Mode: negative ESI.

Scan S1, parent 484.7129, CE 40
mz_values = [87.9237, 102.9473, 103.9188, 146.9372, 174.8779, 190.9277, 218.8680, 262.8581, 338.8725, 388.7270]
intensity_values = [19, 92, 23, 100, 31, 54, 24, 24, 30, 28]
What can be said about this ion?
Reads as inorganic or metal-containing ion. Confidence 0.65. The spectrum may be mixed. tR 0.2 min.

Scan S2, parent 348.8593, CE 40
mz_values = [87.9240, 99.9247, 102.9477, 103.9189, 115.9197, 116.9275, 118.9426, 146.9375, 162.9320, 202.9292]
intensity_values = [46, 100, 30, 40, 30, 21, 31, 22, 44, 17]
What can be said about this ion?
Reads as inorganic or metal-containing ion. Confidence 0.80. The spectrum may be mixed. tR 0.3 min.

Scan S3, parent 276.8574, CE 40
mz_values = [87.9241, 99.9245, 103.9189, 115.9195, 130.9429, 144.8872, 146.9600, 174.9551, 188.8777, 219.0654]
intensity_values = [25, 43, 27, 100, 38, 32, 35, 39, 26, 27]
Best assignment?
Reads as inorganic or metal-containing ion. Confidence 0.65. The spectrum may be mixed. tR 0.3 min.

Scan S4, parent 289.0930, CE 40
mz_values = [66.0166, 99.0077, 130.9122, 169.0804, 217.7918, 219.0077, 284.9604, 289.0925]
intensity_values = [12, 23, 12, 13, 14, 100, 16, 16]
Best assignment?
Tentative composition C12H17O8-. This ion alone may not settle the call. Some main peaks are unassigned, so the spectrum may be mixed. The spectrum may be mixed. tR 0.4 min.

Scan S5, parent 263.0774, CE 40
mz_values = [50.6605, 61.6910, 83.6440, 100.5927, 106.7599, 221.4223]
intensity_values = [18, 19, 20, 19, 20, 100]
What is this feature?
Tentative composition C10H15O8-. This ion alone may not settle the call. Some main peaks are unassigned, so the spectrum may be mixed. The spectrum may be mixed. tR 0.5 min.

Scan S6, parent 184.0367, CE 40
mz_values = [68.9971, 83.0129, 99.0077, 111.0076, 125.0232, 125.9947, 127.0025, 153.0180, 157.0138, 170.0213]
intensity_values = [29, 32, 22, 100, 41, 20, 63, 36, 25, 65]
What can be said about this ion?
Ranked ion formulas (unconfirmed): C6H6N3O4- (95% of fragment height). The spectrum may be mixed. tR 0.5 min.

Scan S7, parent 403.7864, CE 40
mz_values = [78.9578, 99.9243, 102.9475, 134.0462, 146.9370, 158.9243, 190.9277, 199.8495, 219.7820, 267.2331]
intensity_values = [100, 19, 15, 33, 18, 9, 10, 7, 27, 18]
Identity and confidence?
Reads as inorganic or metal-containing ion. Confidence 0.65. The spectrum may be mixed. tR 0.8 min.

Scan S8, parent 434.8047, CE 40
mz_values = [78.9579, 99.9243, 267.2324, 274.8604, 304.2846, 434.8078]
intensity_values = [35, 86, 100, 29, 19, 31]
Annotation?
Reads as inorganic or metal-containing ion. Confidence 0.80. The spectrum may be mixed. tR 0.8 min.

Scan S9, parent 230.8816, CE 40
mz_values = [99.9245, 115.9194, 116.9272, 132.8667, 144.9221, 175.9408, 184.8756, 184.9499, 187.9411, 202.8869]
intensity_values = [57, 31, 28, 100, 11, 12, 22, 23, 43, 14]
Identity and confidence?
Reads as inorganic or metal-containing ion. Confidence 0.80. The spectrum may be mixed. tR 0.8 min.

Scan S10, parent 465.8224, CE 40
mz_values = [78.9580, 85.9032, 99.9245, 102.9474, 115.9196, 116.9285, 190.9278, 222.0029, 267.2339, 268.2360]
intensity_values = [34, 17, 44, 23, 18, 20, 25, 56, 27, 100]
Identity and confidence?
Reads as inorganic or metal-containing ion. Confidence 0.65. The spectrum may be mixed. tR 0.9 min.

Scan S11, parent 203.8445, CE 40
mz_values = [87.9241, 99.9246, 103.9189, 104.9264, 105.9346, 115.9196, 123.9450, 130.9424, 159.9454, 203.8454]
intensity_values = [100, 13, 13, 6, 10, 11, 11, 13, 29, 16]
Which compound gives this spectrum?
Reads as inorganic or metal-containing ion. Confidence 0.80. The spectrum may be mixed. tR 0.9 min.

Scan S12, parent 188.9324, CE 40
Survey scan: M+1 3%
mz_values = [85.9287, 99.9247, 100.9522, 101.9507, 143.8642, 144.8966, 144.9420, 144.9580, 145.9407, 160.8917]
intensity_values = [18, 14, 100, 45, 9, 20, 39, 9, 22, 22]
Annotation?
Reads as inorganic or metal-containing ion. Confidence 0.80. tR 0.9 min.

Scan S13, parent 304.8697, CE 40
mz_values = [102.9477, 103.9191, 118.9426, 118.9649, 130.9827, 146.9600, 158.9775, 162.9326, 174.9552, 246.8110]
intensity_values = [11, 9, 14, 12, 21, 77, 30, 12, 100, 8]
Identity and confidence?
Reads as inorganic or metal-containing ion. Confidence 0.65. The spectrum may be mixed. tR 1.1 min.

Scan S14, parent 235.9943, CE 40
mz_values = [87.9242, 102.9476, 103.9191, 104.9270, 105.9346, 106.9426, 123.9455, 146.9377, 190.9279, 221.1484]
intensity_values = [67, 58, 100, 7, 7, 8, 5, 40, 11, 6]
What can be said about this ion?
Reads as inorganic or metal-containing ion. Confidence 0.80. The spectrum may be mixed. tR 1.1 min.

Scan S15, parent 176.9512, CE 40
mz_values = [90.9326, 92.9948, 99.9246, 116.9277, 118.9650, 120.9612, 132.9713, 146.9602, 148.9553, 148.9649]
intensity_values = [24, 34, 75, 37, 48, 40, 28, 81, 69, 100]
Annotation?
Reads as inorganic or metal-containing ion. Confidence 0.65. The spectrum may be mixed. tR 1.2 min.

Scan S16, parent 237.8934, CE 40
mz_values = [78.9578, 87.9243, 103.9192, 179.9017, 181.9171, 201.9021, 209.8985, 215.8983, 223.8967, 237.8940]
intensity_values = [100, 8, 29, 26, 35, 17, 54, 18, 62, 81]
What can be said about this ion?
Reads as inorganic or metal-containing ion. Confidence 0.80. The spectrum may be mixed. tR 1.3 min.

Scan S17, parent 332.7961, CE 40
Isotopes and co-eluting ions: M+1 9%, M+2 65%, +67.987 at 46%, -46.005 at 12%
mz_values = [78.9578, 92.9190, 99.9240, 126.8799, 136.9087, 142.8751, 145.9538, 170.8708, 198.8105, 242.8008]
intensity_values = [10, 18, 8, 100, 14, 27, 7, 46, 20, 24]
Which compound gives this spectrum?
Reads as inorganic or metal-containing ion. Confidence 0.80. tR 1.3 min.

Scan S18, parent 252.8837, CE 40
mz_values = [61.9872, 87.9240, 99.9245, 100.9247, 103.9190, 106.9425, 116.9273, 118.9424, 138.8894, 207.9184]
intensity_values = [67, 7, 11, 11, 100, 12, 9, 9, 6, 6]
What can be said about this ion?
Reads as inorganic or metal-containing ion. Confidence 0.65. The spectrum may be mixed. tR 1.4 min.

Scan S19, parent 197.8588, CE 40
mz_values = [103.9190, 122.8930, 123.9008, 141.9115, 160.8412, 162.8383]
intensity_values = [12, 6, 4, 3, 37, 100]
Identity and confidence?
Reads as inorganic or metal-containing ion. Confidence 0.80. The spectrum may be mixed. tR 1.4 min.

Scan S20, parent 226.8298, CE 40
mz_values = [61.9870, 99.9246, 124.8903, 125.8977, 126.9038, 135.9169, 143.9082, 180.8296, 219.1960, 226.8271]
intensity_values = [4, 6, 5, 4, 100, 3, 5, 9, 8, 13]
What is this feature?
Reads as inorganic or metal-containing ion. Confidence 0.65. The spectrum may be mixed. tR 1.4 min.

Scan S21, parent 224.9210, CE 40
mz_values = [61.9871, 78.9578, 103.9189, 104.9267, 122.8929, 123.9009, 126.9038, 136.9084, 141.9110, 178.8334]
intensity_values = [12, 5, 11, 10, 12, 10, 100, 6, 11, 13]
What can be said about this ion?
Reads as inorganic or metal-containing ion. Confidence 0.80. The spectrum may be mixed. tR 1.5 min.

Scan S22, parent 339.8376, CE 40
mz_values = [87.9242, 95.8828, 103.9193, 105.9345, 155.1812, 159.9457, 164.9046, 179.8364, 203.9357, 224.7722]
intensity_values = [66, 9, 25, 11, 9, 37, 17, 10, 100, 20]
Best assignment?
Reads as inorganic or metal-containing ion. Confidence 0.65. The spectrum may be mixed. tR 1.5 min.

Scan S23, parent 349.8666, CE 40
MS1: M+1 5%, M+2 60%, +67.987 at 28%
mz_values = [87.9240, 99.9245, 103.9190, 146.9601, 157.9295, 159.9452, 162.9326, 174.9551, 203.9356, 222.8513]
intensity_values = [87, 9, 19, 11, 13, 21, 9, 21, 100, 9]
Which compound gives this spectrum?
Reads as inorganic or metal-containing ion. Confidence 0.65. tR 1.5 min.

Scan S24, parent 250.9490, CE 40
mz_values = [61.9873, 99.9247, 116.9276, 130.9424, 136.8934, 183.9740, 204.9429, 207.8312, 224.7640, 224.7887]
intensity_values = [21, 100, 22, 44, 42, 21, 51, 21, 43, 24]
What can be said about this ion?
Reads as inorganic or metal-containing ion. Confidence 0.65. The spectrum may be mixed. tR 1.5 min.

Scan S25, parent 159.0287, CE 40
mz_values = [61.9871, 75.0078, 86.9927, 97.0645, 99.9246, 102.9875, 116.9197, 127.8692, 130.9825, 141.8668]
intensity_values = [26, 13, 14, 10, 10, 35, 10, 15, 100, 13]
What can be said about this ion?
Reads as inorganic or metal-containing ion. Confidence 0.80. The spectrum may be mixed. tR 1.5 min.

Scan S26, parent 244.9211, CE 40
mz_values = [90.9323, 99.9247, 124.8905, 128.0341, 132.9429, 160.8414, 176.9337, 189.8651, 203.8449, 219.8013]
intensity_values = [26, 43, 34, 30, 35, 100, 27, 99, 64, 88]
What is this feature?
Reads as inorganic or metal-containing ion. Confidence 0.80. The spectrum may be mixed. tR 1.5 min.

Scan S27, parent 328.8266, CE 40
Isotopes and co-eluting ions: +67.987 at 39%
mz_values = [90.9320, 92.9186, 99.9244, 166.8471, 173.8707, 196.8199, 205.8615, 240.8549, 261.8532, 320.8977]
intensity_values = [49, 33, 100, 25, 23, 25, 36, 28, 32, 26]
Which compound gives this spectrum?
Reads as inorganic or metal-containing ion. Confidence 0.65. tR 1.5 min.

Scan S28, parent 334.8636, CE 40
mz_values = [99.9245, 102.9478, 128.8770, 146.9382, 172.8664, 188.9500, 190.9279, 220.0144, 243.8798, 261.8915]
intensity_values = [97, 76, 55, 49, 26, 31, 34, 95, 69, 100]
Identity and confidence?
Reads as inorganic or metal-containing ion. Confidence 0.65. The spectrum may be mixed. tR 1.6 min.

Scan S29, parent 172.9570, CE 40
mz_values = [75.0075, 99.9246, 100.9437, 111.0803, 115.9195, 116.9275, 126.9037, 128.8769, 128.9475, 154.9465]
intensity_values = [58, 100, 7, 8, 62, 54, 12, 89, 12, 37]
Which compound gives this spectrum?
Reads as inorganic or metal-containing ion. Confidence 0.80. The spectrum may be mixed. tR 1.6 min.

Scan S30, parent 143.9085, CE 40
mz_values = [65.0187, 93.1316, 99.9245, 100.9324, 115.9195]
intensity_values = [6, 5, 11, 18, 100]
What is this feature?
Probably not a sample metabolite as such: iron adduct ion, FeCN2OS-. Confidence 0.61. The spectrum may be mixed. tR 1.6 min.

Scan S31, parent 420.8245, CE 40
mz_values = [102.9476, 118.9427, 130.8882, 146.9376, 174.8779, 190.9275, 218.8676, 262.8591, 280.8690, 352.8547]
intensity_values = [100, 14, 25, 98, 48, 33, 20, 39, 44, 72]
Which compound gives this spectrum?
Reads as inorganic or metal-containing ion. Confidence 0.65. tR 1.8 min.

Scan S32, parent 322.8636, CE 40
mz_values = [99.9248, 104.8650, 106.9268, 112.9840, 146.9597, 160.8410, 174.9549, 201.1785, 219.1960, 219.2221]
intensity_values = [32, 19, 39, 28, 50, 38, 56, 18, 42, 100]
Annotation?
Reads as inorganic or metal-containing ion. Confidence 0.65. The spectrum may be mixed. tR 1.8 min.

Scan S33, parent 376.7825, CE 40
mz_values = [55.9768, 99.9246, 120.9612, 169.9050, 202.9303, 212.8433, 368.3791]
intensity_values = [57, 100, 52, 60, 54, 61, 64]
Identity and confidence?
Reads as inorganic or metal-containing ion. Confidence 0.65. The spectrum may be mixed. tR 1.8 min.

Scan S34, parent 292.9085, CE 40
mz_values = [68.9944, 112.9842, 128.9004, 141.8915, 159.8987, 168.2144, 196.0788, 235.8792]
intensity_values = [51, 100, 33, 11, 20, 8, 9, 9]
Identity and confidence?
Reads as inorganic or metal-containing ion. Confidence 0.65. The spectrum may be mixed. tR 1.8 min.

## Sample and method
Species: Edwardsiella tarda
Instrument: Agilent 6470A
Medium: M9 minimal medium
Strain: ATCC 15947
Treatment: exogenous L-arginine
Material: Bacterial cells
Time: 5 h
This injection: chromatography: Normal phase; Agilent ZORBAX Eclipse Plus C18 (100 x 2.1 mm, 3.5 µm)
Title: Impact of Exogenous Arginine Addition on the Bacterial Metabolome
